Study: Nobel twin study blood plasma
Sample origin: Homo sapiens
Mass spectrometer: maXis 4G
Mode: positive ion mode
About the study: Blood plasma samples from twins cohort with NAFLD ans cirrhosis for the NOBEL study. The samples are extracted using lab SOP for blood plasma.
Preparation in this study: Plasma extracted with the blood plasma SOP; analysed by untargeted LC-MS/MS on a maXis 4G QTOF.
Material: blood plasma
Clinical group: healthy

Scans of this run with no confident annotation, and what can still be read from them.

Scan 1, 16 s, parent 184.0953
184.0954 100 C7H15NNaO3+ precursor
148.0473 2
137.0735 4
136.0824 3
128.0709 2 C6H10NO2+
126.0238 7
125.0222 47 C4H6NaO3+
124.0472 2
Interpretation: Tentatively Carnitine, C[N+](C)(C)CC(O)CC(=O)O (C7H15NO3, [M+Na]+). A better scan would help confirm this.
Chance of each structure for C7H16NO3 [M+Na]+: Carnitine, C[N+](C)(C)CC(O)CC(=O)O 0.60; none of these 0.40

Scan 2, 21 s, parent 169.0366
169.0364 100 C5H5N4O3+ precursor
165.0573 2
165.0128 2
154.0377 2
153.0565 1
152.0102 14
151.0550 2
151.0239 2
150.9975 3
149.0181 2
142.0414 3
141.0423 12 C4H5N4O2+
128.0424 2
126.0269 3
125.0457 3 C4H5N4O+
123.0774 2
110.0098 2
86.9911 1
Interpretation: Likely Uric acid, O=c1[nH]c(=O)c2[nH]c(O)nc2[nH]1 (C5H4N4O3, [M+H]+).
Chance of each structure for C5H4N4O3 [M+H]+: Uric acid, O=c1[nH]c(=O)c2[nH]c(O)nc2[nH]1 0.71; 7-hydroxy-3H-purine-2,6-dione, O=c1[nH]c(=O)c2c(ncn2O)[nH]1 0.06; 2,4-dihydro-1H-pyrazolo[4,3-d]pyrimidine-3,5,7-trione, O=c1[nH]c(=O)c2[nH][nH]c(=O)c2[nH]1 0.04; none of these 0.19

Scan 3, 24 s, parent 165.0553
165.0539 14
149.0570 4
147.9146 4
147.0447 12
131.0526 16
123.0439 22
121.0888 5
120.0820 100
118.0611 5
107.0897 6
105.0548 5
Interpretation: Precursor loses H2O to 147.0447, C2H2O to 123.0439.
